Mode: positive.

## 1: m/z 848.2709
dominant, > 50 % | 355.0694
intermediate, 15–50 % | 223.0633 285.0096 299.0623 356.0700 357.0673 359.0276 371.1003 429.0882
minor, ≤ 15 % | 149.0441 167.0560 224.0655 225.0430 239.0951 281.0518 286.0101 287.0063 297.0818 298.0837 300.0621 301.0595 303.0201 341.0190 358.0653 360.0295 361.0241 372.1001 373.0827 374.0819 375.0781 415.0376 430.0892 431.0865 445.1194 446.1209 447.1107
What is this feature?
Reads as siloxane background ion. Elutes at 663 s.

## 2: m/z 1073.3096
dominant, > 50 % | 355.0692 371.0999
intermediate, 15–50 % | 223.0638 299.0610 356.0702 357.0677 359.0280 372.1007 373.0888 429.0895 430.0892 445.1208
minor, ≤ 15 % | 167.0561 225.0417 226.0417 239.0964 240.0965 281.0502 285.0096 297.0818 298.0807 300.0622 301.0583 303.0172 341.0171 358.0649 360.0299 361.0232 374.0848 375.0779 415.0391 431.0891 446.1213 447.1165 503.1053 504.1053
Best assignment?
Reads as siloxane background ion. Elutes at 669 s.

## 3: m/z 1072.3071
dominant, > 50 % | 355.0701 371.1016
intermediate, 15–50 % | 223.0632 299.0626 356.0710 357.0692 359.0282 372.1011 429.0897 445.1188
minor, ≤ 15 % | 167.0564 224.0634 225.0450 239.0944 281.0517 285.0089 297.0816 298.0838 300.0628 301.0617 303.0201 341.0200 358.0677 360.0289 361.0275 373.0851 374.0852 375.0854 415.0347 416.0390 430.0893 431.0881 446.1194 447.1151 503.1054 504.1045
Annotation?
Reads as siloxane background ion. Elutes at 671 s.

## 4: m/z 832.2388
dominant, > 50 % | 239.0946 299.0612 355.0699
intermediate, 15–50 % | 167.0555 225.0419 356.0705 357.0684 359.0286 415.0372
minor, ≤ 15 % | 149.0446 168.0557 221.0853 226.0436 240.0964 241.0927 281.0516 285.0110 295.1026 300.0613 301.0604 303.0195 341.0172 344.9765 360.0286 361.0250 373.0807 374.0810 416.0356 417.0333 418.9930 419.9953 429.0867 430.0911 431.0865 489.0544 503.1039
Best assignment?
Reads as siloxane background ion. Elutes at 705 s.

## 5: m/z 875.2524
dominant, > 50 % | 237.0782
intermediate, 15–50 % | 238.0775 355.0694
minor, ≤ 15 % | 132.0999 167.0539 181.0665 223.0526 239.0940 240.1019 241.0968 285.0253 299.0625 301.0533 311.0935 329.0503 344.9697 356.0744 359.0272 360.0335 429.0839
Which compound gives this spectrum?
Reads as siloxane background ion. A better scan would help confirm this. Elutes at 710 s.

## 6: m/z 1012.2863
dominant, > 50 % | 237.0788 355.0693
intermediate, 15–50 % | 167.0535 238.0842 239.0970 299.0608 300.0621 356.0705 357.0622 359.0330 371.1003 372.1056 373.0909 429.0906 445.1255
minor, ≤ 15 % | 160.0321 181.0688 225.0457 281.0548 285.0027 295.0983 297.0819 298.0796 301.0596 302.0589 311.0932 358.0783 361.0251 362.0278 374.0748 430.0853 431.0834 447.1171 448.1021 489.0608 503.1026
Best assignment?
Reads as siloxane background ion. Elutes at 715 s.

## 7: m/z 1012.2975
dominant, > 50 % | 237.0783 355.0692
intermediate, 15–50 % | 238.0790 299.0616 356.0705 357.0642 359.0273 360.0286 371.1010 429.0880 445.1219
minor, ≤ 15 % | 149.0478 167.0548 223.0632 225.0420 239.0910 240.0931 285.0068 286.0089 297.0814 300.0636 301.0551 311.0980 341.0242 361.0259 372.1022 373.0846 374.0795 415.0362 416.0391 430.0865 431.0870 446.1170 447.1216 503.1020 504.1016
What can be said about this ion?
Reads as siloxane background ion. Elutes at 716 s.

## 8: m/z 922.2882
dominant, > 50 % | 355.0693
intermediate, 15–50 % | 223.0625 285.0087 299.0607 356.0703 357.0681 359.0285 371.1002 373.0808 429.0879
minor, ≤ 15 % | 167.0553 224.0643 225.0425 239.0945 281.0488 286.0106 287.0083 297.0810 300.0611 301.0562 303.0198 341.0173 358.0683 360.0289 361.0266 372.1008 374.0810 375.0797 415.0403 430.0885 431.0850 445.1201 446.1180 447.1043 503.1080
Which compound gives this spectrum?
Reads as siloxane background ion. Elutes at 719 s.

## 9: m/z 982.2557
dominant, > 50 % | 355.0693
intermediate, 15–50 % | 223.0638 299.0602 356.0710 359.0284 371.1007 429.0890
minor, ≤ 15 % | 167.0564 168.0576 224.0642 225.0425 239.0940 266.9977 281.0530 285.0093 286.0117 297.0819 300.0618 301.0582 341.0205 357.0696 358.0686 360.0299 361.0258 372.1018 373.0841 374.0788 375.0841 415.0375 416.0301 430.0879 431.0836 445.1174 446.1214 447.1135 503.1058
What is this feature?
Reads as siloxane background ion. Elutes at 719 s.

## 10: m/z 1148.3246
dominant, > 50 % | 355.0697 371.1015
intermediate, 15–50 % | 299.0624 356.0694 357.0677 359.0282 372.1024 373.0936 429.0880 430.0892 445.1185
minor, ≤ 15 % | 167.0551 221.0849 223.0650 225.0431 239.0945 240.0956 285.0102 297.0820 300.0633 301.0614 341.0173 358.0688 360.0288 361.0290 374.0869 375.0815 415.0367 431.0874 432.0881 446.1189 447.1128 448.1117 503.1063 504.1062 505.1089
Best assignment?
Reads as siloxane background ion. Elutes at 730 s.

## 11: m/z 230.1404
dominant, > 50 % | 148.0868 [C8H10N3+ (loss of C4H6N2)] 230.1409 [C12H16N5+ (precursor)]
intermediate, 15–50 % | 107.0572 124.0872 [C6H10N3+ (loss of C6H6N2)] 149.0843 189.1110
minor, ≤ 15 % | 108.0628 119.0773 119.9768 120.0816 121.0743 123.0952 125.0675 131.0586 133.0359 137.9621 150.0825 159.0886 161.0820 [C8H9N4+ (loss of C4H7N)] 163.0874 172.0902 173.0821 [C9H9N4+ (loss of C3H7N)] 186.1022 187.1105 190.0984 198.0915 205.1348 212.1142 213.1118 228.1452
What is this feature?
The ion is C12H16N5+. A better scan would help confirm this. Elutes at 737 s.

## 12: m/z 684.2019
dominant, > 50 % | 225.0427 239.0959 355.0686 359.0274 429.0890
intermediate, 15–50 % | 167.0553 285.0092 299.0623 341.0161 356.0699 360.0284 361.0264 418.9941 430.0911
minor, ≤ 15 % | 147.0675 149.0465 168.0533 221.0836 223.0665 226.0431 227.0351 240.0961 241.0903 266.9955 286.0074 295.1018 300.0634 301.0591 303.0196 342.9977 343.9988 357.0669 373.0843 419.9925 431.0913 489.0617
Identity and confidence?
Reads as siloxane background ion. Elutes at 737 s.

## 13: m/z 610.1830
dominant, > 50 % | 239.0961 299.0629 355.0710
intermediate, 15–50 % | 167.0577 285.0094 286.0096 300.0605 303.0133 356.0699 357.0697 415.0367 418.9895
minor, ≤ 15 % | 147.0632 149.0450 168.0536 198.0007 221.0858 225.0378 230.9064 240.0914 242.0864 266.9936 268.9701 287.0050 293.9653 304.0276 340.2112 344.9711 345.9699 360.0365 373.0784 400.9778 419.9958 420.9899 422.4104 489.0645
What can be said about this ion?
Reads as siloxane background ion. A better scan would help confirm this. Elutes at 763 s.

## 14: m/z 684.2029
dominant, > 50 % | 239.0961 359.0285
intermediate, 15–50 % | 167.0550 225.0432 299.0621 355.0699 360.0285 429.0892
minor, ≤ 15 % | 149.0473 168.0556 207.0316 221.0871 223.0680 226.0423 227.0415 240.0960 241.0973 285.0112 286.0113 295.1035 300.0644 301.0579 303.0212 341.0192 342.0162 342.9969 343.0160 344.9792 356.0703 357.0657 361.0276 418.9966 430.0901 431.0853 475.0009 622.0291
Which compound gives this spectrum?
Reads as siloxane background ion. Elutes at 771 s.

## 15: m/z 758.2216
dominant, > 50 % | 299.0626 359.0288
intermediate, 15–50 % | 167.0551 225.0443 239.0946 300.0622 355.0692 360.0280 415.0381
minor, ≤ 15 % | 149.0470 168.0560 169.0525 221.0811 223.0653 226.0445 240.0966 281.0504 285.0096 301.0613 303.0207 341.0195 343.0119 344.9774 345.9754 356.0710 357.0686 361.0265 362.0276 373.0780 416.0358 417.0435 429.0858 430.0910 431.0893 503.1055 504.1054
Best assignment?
Reads as siloxane background ion. Elutes at 803 s.

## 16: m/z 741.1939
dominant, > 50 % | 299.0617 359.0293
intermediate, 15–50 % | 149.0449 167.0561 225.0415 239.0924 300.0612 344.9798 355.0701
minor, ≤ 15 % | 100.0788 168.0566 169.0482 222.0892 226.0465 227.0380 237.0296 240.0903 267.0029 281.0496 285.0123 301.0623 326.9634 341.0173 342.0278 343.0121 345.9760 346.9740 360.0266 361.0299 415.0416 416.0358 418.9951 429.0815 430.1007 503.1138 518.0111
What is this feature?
Reads as siloxane background ion. Elutes at 823 s.

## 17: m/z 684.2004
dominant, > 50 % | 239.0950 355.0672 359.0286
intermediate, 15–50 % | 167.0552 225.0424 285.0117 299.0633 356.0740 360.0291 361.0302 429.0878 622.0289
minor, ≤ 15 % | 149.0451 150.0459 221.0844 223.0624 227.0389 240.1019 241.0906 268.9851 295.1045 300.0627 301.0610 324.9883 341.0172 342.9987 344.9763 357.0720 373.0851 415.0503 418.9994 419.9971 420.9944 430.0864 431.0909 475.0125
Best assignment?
Reads as siloxane background ion. Elutes at 837 s.

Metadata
Instrument: maXis
Study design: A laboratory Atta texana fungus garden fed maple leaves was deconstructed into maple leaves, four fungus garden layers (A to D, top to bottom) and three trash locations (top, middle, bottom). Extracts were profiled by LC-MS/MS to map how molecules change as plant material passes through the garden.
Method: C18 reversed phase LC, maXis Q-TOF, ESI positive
Run type: blank
Title: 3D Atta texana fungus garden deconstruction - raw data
